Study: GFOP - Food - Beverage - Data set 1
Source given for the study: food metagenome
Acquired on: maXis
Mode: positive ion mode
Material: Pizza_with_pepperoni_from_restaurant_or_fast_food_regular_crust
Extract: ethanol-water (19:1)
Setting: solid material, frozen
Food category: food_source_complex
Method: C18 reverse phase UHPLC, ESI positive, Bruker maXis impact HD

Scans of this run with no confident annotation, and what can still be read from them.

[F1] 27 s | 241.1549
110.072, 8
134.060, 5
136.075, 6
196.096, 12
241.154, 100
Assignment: Composition C12H21N2O3+; not identified further. A better scan would help confirm this. Confidence 0.93.
Peak formulas, by exact mass: 241.154 C12H21N2O3+ (precursor); 196.096 C10H14NO3+ (loss of C2H7N); 136.075 C8H10NO+

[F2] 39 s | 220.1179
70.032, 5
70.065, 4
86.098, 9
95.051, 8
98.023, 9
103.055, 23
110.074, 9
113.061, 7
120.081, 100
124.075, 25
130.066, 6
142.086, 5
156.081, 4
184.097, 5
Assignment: Likely pantothenic acid, CC(C)(CO)C(O)C(=O)NCCC(=O)O (C9H17NO5, [M+H]+). Confidence 0.88.
Peak formulas, by exact mass: 184.097 C9H14NO3+ (loss of 2 H2O); 142.086 C7H12NO2+ (loss of C2H6O3); 130.066 C9H8N+ (loss of H10O5); 124.075 C7H10NO+ (loss of C2H8O4); 120.081 C8H10N+; 113.061 C6H9O2+; 103.055 C8H7+; 98.023 C4H4NO2+; 95.051 C6H7O+; 86.098 C5H12N+; 70.065 C4H8N+
Candidates for C9H17NO5 [M+H]+, with the chance of each: pantothenic acid, CC(C)(CO)C(O)C(=O)NCCC(=O)O (0.88); not listed (0.12)

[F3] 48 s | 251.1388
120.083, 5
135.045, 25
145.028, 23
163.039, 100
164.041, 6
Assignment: Likely Caffeoyl putrescin, NCCCCNC(=O)C=Cc1ccc(O)c(O)c1 (C13H18N2O3, [M+H]+). Class: Cinnamic acids and derivatives. Confidence 0.87.
Peak formulas, by exact mass: 163.039 C9H7O3+ caffeoyl acylium; 135.045 C8H7O2+ from *C=Cc1ccc(O)c(O)c1
Candidates for C13H18N2O3 [M+H]+, with the chance of each: Caffeoyl putrescin, NCCCCNC(=O)C=Cc1ccc(O)c(O)c1 (0.87); not listed (0.13)

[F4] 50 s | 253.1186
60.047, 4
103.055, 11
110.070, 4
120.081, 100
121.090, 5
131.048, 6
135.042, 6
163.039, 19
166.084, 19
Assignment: Likely Ser-phe, NC(CO)C(=O)NC(Cc1ccccc1)C(=O)O or a close isomer (C12H16N2O4, [M+H]+). Confidence 0.80.
Peak formulas, by exact mass: 163.039 C9H7O3+ (loss of C3H10N2O); 135.042 C3H7N2O4+; 131.048 C9H7O+; 120.081 C8H10N+; 103.055 C8H7+
Candidates for C12H16N2O4 [M+H]+, with the chance of each: Ser-phe, NC(CO)C(=O)NC(Cc1ccccc1)C(=O)O (0.43); not listed (0.57)

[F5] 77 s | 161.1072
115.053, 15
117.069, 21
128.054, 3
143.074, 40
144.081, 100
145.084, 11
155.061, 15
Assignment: Likely Tryptamine, NCCc1c[nH]c2ccccc12 (C10H12N2, [M+H]+). Confidence 0.83.
Peak formulas, by exact mass: 144.081 C10H10N+ (loss of NH3); 115.053 C9H7+ (loss of CH6N2)
Candidates for C10H12N2 [M+H]+, with the chance of each: Tryptamine, NCCc1c[nH]c2ccccc12 (0.83); not listed (0.17)

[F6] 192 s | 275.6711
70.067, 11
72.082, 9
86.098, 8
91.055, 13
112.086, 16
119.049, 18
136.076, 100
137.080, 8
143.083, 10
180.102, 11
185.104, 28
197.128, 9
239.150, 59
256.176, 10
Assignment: Fragments with one fitting formula: 72.082 C4H10N+, 70.067 C4H8N+.

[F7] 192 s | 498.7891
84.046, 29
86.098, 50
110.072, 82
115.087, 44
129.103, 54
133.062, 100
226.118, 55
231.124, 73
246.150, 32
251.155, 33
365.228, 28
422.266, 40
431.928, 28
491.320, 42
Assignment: Fragments with one fitting formula: 115.087 C5H11N2O+, 86.098 C5H12N+, 84.046 C4H6NO+. Possible markers: 86.098 (leucine or isoleucine immonium), 84.046 (glutamate or glutamine fragment).

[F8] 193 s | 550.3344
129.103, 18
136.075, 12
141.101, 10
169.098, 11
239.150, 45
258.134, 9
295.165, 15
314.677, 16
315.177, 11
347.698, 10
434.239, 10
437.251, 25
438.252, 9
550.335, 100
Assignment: Likely formula C26H43N7O6 ([M+H]+, ion C26H44N7O6+). A better scan would help confirm this. Confidence 0.92.
Peak formulas, by exact mass: 550.335 C26H44N7O6+ (precursor); 437.251 C20H33N6O5+; 434.239 C21H32N5O5+; 169.098 C8H13N2O2+; 129.103 C6H13N2O+
Candidates for C26H43N7O6 [M+H]+, with the chance of each: CC(C)CC(NC(=O)C(Cc1ccc(O)cc1)NC(=O)C(CCCN=C(N)N)NC(=O)C(N)C(C)C)C(=O)O (0.23); CCC(C)C(NC(=O)C(Cc1ccc(O)cc1)NC(=O)C(CCCNC(=N)N)NC(=O)C(N)C(C)C)C(=O)O (in silico) (0.08); not listed (0.69)

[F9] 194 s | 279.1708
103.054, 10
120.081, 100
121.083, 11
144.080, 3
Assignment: Tentatively 2-[[(2S)-2-amino-3-phenylpropanoyl]amino]hexanoic acid, CCCCC(NC(=O)C(N)Cc1ccccc1)C(=O)O or a related isomer (C15H22N2O3, [M+H]+). Confidence 0.52.
Peak formulas, by exact mass: 120.081 C8H10N+; 103.054 C8H7+

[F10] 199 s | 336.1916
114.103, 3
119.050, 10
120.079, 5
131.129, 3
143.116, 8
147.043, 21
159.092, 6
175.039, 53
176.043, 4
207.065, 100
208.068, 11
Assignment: Likely formula C17H25N3O4 ([M+H]+, ion C17H26N3O4+). Confidence 0.89.
Peak formulas, by exact mass: 207.065 C11H11O4+; 175.039 C10H7O3+; 159.092 C10H11N2+; 119.050 C8H7O+
Candidates for C17H25N3O4 [M+H]+, with the chance of each: COc1cc(C=CC(=O)N2CCN(CCN)CC2)cc(OC)c1O (0.15); COc1cc(C=CC(=O)NCCCCN=C(C)N)cc(OC)c1O (in silico) (0.05); not listed (0.80)

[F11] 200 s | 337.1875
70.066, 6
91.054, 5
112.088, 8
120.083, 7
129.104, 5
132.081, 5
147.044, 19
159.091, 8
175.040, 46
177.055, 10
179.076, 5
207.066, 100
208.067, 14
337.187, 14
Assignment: Tentatively Sinapoylagmatine, COc1cc(C=CC(=O)NCCCCN=C(N)N)cc(OC)c1O (C16H24N4O4, [M+H]+). Confidence 0.64.
Peak formulas, by exact mass: 337.187 C16H25N4O4+ (precursor); 207.066 C11H11O4+; 177.055 C10H9O3+; 175.040 C10H7O3+; 159.091 C10H11N2+; 147.044 C9H7O2+; 132.081 C9H10N+; 129.104 C6H13N2O+; 120.083 C8H10N+; 112.088 C5H10N3+; 91.054 C7H7+; 70.066 C4H8N+
Candidates for C16H24N4O4 [M+H]+, with the chance of each: Sinapoylagmatine, COc1cc(C=CC(=O)NCCCCN=C(N)N)cc(OC)c1O (0.64); not listed (0.36)

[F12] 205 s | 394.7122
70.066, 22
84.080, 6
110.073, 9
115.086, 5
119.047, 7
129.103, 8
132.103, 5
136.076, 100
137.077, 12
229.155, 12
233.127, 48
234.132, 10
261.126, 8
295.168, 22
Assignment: Fragments with one fitting formula: 115.086 C5H11N2O+, 84.080 C5H10N+, 70.066 C4H8N+. Possible markers: 70.066 (proline immonium).

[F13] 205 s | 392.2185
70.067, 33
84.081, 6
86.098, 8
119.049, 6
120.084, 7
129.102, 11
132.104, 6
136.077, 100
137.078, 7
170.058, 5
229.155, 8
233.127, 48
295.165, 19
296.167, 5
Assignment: Tentatively Pro-Tyr-Ile, CCC(C)C(NC(=O)C(Cc1ccc(O)cc1)NC(=O)C1CCCN1)C(=O)O or a related isomer (C20H29N3O5, [M+H]+). Confidence 0.52.
Peak formulas, by exact mass: 295.165 C15H23N2O4+ (loss of C5H7NO); 229.155 C11H21N2O3+; 136.077 C8H10NO+; 129.102 C6H13N2O+; 119.049 C8H7O+; 86.098 C5H12N+; 84.081 C5H10N+; 70.067 C4H8N+
Candidates for C20H29N3O5 [M+H]+, with the chance of each: Pro-Tyr-Leu, CC(C)CC(NC(=O)C(Cc1ccc(O)cc1)NC(=O)C1CCCN1)C(=O)O (0.22); Pro-Tyr-Ile, CCC(C)C(NC(=O)C(Cc1ccc(O)cc1)NC(=O)C1CCCN1)C(=O)O (0.16); not listed (0.62)

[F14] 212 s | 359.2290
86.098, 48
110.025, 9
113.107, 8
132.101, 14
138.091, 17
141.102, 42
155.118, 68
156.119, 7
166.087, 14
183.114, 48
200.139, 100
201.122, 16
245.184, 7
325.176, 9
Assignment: Likely formula C16H30N4O5 ([M+H]+, ion C16H31N4O5+). Confidence 0.99.
Peak formulas, by exact mass: 201.122 C9H17N2O3+; 200.139 C9H18N3O2+; 183.114 C9H15N2O2+; 166.087 C9H12NO2+; 155.118 C8H15N2O+; 141.102 C7H13N2O+; 138.091 C8H12NO+; 113.107 C6H13N2+; 110.025 C5H4NO2+; 86.098 C5H12N+
Candidates for C16H30N4O5 [M+H]+, with the chance of each: Asn-Leu-Leu, CC(C)CC(NC(=O)C(CC(C)C)NC(=O)C(N)CC(N)=O)C(=O)O (0.30); not listed (0.70)

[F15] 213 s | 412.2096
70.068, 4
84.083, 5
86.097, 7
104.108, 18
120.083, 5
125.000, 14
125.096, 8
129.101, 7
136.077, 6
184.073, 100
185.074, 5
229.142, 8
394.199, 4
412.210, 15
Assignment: A weak lead: LPC 9:1;O, C17H34NO8P, [M+H]+. Confidence 0.50.
Peak formulas, by exact mass: 412.210 C17H35NO8P+ (precursor); 394.199 C17H33NO7P+ (loss of H2O); 184.073 C5H15NO4P+; 136.077 C8H10NO+; 125.096 C8H13O+; 125.000 C2H6O4P+; 104.108 C5H14NO+; 86.097 C5H12N+; 84.083 C5H10N+

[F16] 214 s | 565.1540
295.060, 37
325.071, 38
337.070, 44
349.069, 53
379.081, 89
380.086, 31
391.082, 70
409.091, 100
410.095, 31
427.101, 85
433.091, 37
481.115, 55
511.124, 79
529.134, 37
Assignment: Losses from the precursor: 2 H2O to 529.134, 3 H2O to 511.124.

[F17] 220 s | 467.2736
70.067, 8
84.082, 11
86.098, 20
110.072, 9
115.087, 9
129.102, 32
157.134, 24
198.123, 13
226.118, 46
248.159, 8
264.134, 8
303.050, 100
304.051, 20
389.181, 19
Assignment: Fragments with one fitting formula: 115.087 C5H11N2O+, 86.098 C5H12N+, 84.082 C5H10N+, 70.067 C4H8N+. Possible markers: 86.098 (leucine or isoleucine immonium).

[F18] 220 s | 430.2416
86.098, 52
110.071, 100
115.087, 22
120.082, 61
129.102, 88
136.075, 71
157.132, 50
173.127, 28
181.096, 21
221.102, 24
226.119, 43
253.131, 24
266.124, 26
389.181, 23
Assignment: Fragments with one fitting formula: 115.087 C5H11N2O+, 86.098 C5H12N+. Possible markers: 86.098 (leucine or isoleucine immonium).

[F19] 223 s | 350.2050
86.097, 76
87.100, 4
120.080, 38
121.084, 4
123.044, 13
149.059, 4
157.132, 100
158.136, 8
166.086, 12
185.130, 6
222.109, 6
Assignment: Best ion formula, uncertain: C18H28N3O4+. Class: Polypeptides. A better scan would help confirm this. Confidence 0.87.
Peak formulas, by exact mass: 185.130 C9H17N2O2+; 166.086 C9H12NO2+; 123.044 C7H7O2+; 120.080 C8H10N+; 86.097 C5H12N+

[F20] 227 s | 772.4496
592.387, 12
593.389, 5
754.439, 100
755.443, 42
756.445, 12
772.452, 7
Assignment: Likely formula C39H65NO14 ([M+H]+, ion C39H66NO14+). Confidence 0.77.
Peak formulas, by exact mass: 772.452 C39H66NO14+ (precursor); 754.439 C39H64NO13+ (loss of H2O); 592.387 C33H54NO8+

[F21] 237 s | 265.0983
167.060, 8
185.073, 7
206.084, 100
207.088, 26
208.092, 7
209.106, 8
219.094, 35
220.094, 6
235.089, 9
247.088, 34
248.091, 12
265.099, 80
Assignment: Likely Perlolyrine, OCc1ccc(-c2nccc3c2[nH]c2ccccc23)o1 (C16H12N2O2, [M+H]+). Confidence 0.74.
Peak formulas, by exact mass: 265.099 C16H13N2O2+ (precursor); 247.088 C16H11N2O+ (loss of H2O); 235.089 C15H11N2O+ (loss of CH2O); 219.094 C15H11N2+ (loss of CH2O2); 209.106 C14H13N2+ (loss of C2O2); 185.073 C11H9N2O+ (loss of C5H4O); 167.060 C11H7N2+ from *c1nccc2c1[nH]c1ccccc12
Candidates for C16H12N2O2 [M+H]+, with the chance of each: Perlolyrine, OCc1ccc(-c2nccc3c2[nH]c2ccccc23)o1 (0.74); not listed (0.26)

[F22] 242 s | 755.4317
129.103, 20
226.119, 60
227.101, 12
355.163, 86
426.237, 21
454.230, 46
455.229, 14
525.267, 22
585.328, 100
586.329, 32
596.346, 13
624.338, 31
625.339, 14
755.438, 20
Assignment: Likely formula C34H58N8O11 ([M+H]+, ion C34H59N8O11+). Confidence 0.88.
Peak formulas, by exact mass: 755.438 C34H59N8O11+ (precursor); 226.119 C10H16N3O3+; 129.103 C6H13N2O+

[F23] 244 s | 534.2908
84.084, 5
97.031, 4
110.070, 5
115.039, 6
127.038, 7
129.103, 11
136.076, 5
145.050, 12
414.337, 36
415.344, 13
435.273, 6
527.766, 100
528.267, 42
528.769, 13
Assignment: Best ion formula, uncertain: C25H44NO11+. Some main peaks are unassigned, so the spectrum may be mixed.

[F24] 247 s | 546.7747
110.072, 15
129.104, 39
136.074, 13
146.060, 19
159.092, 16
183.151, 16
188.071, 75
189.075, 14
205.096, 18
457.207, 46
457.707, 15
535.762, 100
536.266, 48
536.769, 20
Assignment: Not annotated.

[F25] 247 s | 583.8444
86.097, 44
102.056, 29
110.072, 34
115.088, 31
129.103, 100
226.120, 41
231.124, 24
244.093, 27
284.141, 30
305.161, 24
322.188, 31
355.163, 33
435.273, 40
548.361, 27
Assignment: Fragments with one fitting formula: 115.088 C5H11N2O+, 102.056 C4H8NO2+, 86.097 C5H12N+. Possible markers: 86.097 (leucine or isoleucine immonium).

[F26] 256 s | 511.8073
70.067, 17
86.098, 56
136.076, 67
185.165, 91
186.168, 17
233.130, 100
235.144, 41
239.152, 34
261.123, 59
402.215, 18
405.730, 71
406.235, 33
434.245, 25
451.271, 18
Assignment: Fragments with one fitting formula: 86.098 C5H12N+. Possible markers: 86.098 (leucine or isoleucine immonium).

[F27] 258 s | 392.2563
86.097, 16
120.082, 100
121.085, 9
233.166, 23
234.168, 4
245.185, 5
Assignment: Tentatively Phe-Ile-Leu, CCC(C)C(NC(=O)C(N)Cc1ccccc1)C(=O)NC(CC(C)C)C(=O)O or a related isomer (C21H33N3O4, [M+H]+). Confidence 0.52.
Peak formulas, by exact mass: 245.185 C12H25N2O3+; 233.166 C14H21N2O+; 120.082 C8H10N+; 86.097 C5H12N+

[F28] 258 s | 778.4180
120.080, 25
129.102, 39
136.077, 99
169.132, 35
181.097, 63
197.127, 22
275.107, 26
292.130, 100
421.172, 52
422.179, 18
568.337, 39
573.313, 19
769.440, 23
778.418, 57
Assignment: Not annotated.

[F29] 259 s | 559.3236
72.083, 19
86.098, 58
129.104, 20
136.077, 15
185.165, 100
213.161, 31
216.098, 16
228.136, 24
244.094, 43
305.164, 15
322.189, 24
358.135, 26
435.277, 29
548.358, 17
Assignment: Likely formula C28H42N6O6 ([M+H]+, ion C28H43N6O6+). A better scan would help confirm this. Confidence 0.79.
Peak formulas, by exact mass: 244.094 C9H14N3O5+; 228.136 C10H18N3O3+; 216.098 C8H14N3O4+; 213.161 C11H21N2O2+; 185.165 C10H21N2O+; 136.077 C8H10NO+; 129.104 C6H13N2O+; 86.098 C5H12N+
